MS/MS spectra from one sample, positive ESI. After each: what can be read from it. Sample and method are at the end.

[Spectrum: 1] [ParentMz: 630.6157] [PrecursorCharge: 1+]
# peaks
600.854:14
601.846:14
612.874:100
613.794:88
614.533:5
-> Ion formula C42H80NO2+; adduct and structure open. This scan alone may not settle the call. Much of the strong signal is not assigned to this ion. Observed at 64.2 min.

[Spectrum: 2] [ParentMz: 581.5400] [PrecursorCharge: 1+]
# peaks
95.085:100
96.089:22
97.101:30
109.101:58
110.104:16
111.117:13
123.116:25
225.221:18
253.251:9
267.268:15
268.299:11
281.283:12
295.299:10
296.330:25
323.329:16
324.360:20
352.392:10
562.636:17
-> Fragments with one fitting formula: 123.116 C9H15+, 111.117 C8H15+, 109.101 C8H13+, 97.101 C7H13+, 95.085 C7H11+. Formula candidates: C39H69N2O+ 0.10. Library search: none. Observed at 64.0 min.

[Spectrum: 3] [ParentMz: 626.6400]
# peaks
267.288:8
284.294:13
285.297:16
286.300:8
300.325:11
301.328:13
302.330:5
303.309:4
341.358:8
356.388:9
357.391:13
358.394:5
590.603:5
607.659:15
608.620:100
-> Reads as inorganic or metal-containing ion. This scan alone may not settle the call. Observed at 65.0 min.

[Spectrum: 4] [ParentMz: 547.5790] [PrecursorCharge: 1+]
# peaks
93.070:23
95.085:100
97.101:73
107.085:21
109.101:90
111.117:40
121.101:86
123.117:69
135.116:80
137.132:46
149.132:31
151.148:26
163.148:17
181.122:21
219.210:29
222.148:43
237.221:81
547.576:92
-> Formula candidates: C38H75O+ 0.55. Top candidate: [M+H]+ of C38H74O. Assuming C38H75O+: main product ions: 237.221 C16H29O+, 219.210 C16H27+, 163.148 C12H19+, 151.148 C11H19+, 149.132 C11H17+, 137.132 C10H17+, 135.116 C10H15+, 123.117 C9H15+, 121.101 C9H13+, 111.117 C8H15+, 109.101 C8H13+, 107.085 C8H11+, 97.101 C7H13+, 95.085 C7H11+, 93.070 C7H9+. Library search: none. Observed at 64.2 min.

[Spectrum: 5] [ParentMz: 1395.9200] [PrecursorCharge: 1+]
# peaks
95.085:4 C7H11+
121.101:4 C9H13+
135.117:4 C10H15+
237.221:9 C16H29O+
256.958:11 C3H8NaO8P2+
274.969:100 C3H10NaO9P2+
547.471:48
575.502:49
-> C75H138NaO17P2+; most likely C75H138O17P2 as [M+Na]+. No structure assigned. Likely class: Glycerophospholipids. Observed at 65.0 min.

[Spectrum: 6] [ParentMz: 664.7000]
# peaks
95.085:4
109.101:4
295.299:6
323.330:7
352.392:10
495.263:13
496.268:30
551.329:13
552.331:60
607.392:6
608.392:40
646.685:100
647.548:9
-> C44H90NO2+; most likely C44H89NO2 as [M+H]+. No structure assigned. Observed at 64.7 min.

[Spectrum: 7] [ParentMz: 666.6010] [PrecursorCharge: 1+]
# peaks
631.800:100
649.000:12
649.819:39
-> Ion formula C41H80NO5+; adduct and structure open. This scan alone may not settle the call. Much of the strong signal is not assigned to this ion. Observed at 64.5 min.

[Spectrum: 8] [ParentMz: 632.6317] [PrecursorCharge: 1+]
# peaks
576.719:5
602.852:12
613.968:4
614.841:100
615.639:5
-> Ion formula C42H82NO2+; adduct and structure open. This scan alone may not settle the call. Much of the strong signal is not assigned to this ion. Observed at 64.0 min.

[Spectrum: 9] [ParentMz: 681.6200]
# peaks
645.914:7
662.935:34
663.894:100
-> Reads as inorganic or metal-containing ion. Observed at 64.1 min.

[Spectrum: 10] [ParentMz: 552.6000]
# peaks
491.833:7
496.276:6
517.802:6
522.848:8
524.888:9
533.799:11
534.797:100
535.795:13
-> Reads as inorganic or metal-containing ion. Observed at 64.5 min.

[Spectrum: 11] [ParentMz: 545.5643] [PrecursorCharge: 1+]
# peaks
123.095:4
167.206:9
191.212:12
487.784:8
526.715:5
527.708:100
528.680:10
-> Ion formula probably C38H73O+. Another ion of the same compound would help confirm this. Observed at 64.8 min.

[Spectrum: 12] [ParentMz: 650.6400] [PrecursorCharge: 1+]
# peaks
95.085:35 C7H11+
97.101:23 C7H13+
109.101:27 C8H13+
123.117:17 C9H15+
266.284:30 C18H36N+
284.294:31 C18H38NO+
296.330:33 C20H42N+
300.325:21 C19H42NO+
324.362:44 C22H46N+
338.343:16 C22H44NO+
342.335:17 C21H44NO2+
352.392:47 C24H50N+
356.390:21 C23H50NO+
366.371:28 C24H48NO+
394.403:27 C26H52NO+
398.398:16 C25H52NO2+
631.656:15
632.674:100
-> Ion formula C42H84NO3+; adduct and structure open. Likely class: Sphingolipids. Observed at 64.2 min.

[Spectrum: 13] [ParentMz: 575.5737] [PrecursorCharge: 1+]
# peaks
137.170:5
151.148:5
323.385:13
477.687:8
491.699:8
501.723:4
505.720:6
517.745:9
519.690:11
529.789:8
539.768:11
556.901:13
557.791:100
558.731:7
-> Reads as inorganic or metal-containing ion. Observed at 64.2 min.

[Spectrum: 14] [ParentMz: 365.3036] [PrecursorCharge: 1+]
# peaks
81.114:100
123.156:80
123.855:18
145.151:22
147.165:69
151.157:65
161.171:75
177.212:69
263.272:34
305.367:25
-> Ion formula probably C23H41O3+. Much of the strong signal is not assigned to this ion. Observed at 64.4 min.

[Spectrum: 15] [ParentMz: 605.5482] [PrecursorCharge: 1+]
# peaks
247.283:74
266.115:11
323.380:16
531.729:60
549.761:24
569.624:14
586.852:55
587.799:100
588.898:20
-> Ion formula C39H73O4+; adduct and structure open. This scan alone may not settle the call. Observed at 64.1 min.

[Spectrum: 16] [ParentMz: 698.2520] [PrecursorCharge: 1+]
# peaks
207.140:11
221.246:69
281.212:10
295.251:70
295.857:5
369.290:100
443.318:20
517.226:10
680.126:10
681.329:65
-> Reads as siloxane background ion. This scan alone may not settle the call. Observed at 64.1 min.

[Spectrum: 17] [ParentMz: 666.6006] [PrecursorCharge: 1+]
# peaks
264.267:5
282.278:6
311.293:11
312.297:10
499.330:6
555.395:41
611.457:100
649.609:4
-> Ion formula probably C41H80NO5+. Much of the strong signal is not assigned to this ion. Observed at 64.3 min.

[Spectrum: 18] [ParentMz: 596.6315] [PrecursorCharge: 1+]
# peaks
97.101:2 C7H13+
111.117:1 C8H15+
217.122:1
239.236:2 C16H31O+
240.240:1
267.268:2 C18H35O+
268.271:2
272.294:6 C17H38NO+
295.299:1 C20H39O+
296.304:1
300.325:10 C19H42NO+
323.329:1 C22H43O+
324.346:1
328.357:13 C21H46NO+
356.388:9 C23H50NO+
578.624:2 C39H80NO+ loss of H2O
596.633:100 precursor
-> Ion formula probably C39H82NO2+. This scan alone may not settle the call. Observed at 64.1 min.

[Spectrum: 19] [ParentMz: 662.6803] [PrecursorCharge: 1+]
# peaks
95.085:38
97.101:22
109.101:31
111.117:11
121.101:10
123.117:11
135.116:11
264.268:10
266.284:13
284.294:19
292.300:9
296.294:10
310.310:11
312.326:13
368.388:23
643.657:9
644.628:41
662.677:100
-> Reads as inorganic or metal-containing ion. This scan alone may not settle the call. Observed at 64.5 min.

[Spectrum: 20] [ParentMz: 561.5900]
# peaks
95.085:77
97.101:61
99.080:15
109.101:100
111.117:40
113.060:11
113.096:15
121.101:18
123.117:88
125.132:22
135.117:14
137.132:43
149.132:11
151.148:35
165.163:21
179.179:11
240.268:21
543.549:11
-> Fragments with one fitting formula: 165.163 C12H21+, 151.148 C11H19+, 149.132 C11H17+, 137.132 C10H17+, 135.117 C10H15+, 125.132 C9H17+, 123.117 C9H15+, 121.101 C9H13+, 111.117 C8H15+, 109.101 C8H13+, 97.101 C7H13+, 95.085 C7H11+. No formula scored well. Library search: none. Observed at 64.8 min.

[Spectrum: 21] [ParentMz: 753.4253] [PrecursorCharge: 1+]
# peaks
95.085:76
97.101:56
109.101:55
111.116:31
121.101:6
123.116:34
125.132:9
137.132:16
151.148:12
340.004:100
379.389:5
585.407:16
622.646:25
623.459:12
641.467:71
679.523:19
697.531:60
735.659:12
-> Fragments with one fitting formula: 151.148 C11H19+, 137.132 C10H17+, 125.132 C9H17+, 123.116 C9H15+, 121.101 C9H13+, 111.116 C8H15+, 109.101 C8H13+, 97.101 C7H13+, 95.085 C7H11+. No formula scored well. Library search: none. Observed at 64.6 min.

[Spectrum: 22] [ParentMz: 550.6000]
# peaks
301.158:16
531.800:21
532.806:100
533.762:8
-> Reads as inorganic or metal-containing ion. Observed at 65.0 min.

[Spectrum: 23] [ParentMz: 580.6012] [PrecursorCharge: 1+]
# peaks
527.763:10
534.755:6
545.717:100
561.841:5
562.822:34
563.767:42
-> Ion formula probably C38H78NO2+. This scan alone may not settle the call. Much of the strong signal is not assigned to this ion. Observed at 64.9 min.

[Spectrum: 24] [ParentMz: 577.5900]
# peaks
95.085:40 C7H11+
97.101:32 C7H13+
109.101:52 C8H13+
111.117:23 C8H15+
121.101:16 C9H13+
123.117:41 C9H15+
125.096:12 C8H13O+
125.132:12 C9H17+
135.117:12 C10H15+
137.132:23 C10H17+
149.132:23 C11H17+
151.148:19 C11H19+
171.149:14
310.346:100
311.350:16
521.447:22
558.560:9
559.583:17 C39H75O+ loss of H2O
-> C39H77O2+; most likely C39H76O2 as [M+H]+. No structure assigned. Observed at 64.5 min.

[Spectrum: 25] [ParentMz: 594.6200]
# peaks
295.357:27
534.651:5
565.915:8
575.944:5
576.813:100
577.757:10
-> Reads as inorganic or metal-containing ion. Observed at 64.6 min.

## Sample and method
Sample origin: Homo sapiens
MS platform: LTQ Orbitrap Velos
Preparation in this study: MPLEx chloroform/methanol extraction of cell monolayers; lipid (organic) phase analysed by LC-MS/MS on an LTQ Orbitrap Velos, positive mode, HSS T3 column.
Sample metadata: time: 12 h; treatment: mock infection; method: lipidomics LC-MS/MS positive mode, HSS T3 column, LTQ Orbitrap Velos; material: primary human airway epithelial cells
Dataset: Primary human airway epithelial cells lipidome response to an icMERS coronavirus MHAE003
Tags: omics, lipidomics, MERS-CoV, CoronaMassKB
